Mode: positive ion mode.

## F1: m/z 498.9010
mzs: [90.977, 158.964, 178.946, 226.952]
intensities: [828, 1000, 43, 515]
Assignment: Reads as salt cluster ion (C7H3O10F6Na6+). It comes off at 1429 s.

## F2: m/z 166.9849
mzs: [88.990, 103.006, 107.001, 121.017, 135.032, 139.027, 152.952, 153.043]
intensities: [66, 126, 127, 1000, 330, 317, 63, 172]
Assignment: Likely inorganic or metal-containing ion. This scan alone may not settle the call. It comes off at 1429 s.

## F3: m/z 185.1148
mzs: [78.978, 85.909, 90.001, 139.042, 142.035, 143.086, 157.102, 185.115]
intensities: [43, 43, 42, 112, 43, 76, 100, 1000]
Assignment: Best ion formula, uncertain: C8H18NaO3+. This scan alone may not settle the call. It comes off at 1430 s.

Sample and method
Mass spectrometer: Q Exactive HF
Preparation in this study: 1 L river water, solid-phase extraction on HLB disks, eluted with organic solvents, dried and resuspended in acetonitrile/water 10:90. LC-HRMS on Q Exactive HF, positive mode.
Setting: river, Luxembourg monitoring
Method: LC-HRMS Q Exactive HF, positive mode
Material: river surface water
Extract: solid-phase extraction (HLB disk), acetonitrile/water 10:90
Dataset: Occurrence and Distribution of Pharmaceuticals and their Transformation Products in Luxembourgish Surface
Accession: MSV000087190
